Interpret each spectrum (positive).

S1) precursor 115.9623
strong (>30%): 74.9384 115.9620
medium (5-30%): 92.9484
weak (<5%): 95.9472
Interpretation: Likely inorganic or metal-containing ion. This scan alone may not settle the call. (p = 0.75). Retention 12.8 min.

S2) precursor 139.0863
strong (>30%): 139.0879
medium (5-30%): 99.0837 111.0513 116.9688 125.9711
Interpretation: Tentative composition C7H11N2O+. Retention 12.9 min.

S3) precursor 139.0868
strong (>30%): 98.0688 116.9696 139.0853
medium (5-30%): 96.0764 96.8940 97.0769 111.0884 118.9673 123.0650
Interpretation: Tentative composition C7H11N2O+. This scan alone may not settle the call. Retention 13.0 min.

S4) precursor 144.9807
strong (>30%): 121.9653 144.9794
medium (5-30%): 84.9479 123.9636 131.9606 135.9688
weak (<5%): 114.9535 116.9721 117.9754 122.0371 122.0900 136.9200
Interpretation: Likely inorganic or metal-containing ion. (p = 0.80). Retention 13.0 min.

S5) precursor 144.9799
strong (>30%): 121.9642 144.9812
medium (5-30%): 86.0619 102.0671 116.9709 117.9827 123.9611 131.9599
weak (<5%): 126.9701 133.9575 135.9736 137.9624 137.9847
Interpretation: Likely inorganic or metal-containing ion. (p = 0.80). Retention 13.0 min.

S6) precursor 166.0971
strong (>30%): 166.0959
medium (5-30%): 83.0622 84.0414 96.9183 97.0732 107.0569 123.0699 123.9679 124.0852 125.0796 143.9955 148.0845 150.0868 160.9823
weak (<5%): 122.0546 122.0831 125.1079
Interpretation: Ion formula C8H12N3O+; adduct and structure open. This scan alone may not settle the call. Retention 13.0 min.

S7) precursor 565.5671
strong (>30%): 282.2782 [C18H36NO+] 310.3086 [C20H40NO+] 565.5671 [precursor]
medium (5-30%): 283.2808 299.3034 [C18H39N2O+] 309.3206 311.3136 327.3347 [C20H43N2O+]
weak (<5%): 80.9463 234.8082 281.2919 282.2322 284.8169 312.3129 328.3365 352.7315
Interpretation: Likely N-[2-(hexadecanoylamino)ethyl]octadecanamide, CCCCCCCCCCCCCCCCCC(=O)NCCNC(=O)CCCCCCCCCCCCCCC or a close isomer (C36H72N2O2, [M+H]+). (p = 0.72). Retention 13.1 min.
Ranked candidates for C36H72N2O2 [M+H]+: N-[2-(hexadecanoylamino)ethyl]octadecanamide, CCCCCCCCCCCCCCCCCC(=O)NCCNC(=O)CCCCCCCCCCCCCCC 72%; something else 28%

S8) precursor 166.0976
strong (>30%): 124.0856 [C6H10N3+ (C2H2O lost)] 166.0961 [precursor]
medium (5-30%): 107.0566 116.9688 121.9679 123.1139 125.0820 126.0674 [C5H8N3O+ (C3H4 lost)] 127.0535 134.0567 148.0810
Interpretation: Likely formula C8H11N3O ([M+H]+, ion C8H12N3O+). (p = 0.89). Retention 13.1 min.
Ranked candidates for C8H11N3O [M+H]+: N-(4,6-dimethylpyrimidin-2-yl)acetamide, CC(=O)Nc1nc(C)cc(C)n1 35%; N-(2,4-diaminophenyl)acetamide, CC(=O)Nc1ccc(N)cc1N 5%; something else 60%

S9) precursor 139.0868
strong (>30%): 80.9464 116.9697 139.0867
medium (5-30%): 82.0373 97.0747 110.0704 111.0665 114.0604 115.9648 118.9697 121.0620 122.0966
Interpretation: Tentative composition C7H11N2O+. This scan alone may not settle the call. Retention 13.1 min.

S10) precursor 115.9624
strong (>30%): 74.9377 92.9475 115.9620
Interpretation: Likely inorganic or metal-containing ion. (p = 0.80). Retention 13.4 min.

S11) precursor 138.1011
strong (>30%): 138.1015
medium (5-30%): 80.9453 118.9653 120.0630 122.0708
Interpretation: Tentative composition C7H12N3+. This scan alone may not settle the call. Retention 13.4 min.

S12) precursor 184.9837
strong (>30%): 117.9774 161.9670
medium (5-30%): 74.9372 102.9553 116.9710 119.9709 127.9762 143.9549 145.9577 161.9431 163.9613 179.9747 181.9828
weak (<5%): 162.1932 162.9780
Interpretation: Likely inorganic or metal-containing ion. (p = 0.80). Retention 13.4 min.

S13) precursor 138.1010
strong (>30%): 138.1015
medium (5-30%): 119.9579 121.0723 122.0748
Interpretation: Tentative composition C5H13N3Na+. This scan alone may not settle the call. Retention 13.4 min.

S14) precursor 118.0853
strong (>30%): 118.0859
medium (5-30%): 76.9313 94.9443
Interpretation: Tentative composition C5H12NO2+. This scan alone may not settle the call. Retention 13.4 min.

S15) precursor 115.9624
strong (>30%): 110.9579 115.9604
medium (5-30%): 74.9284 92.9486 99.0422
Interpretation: Likely inorganic or metal-containing ion. (p = 0.80). Retention 13.5 min.

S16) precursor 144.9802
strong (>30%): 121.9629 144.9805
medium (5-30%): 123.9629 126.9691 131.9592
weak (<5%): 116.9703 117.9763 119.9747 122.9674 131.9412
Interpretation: Likely inorganic or metal-containing ion. (p = 0.80). Retention 13.6 min.

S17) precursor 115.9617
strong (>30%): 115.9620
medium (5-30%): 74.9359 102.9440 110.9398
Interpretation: Likely inorganic or metal-containing ion. This scan alone may not settle the call. (p = 0.78). Retention 13.6 min.

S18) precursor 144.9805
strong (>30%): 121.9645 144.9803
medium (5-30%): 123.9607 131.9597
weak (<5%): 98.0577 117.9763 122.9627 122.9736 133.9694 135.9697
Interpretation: Likely inorganic or metal-containing ion. (p = 0.80). Retention 13.6 min.

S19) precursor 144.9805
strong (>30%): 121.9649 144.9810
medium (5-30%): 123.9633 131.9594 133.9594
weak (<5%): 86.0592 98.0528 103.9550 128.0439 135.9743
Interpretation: Likely inorganic or metal-containing ion. (p = 0.80). Retention 13.6 min.

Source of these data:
Source: Citrus sinensis
Instrument: maXis 4G
Preparation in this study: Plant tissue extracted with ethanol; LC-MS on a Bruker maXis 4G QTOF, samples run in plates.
This injection: genotype: rootstock: Cleopatra Mandarin; strain: Temple; material: Budwood; hlb disease rating: 3
Dataset: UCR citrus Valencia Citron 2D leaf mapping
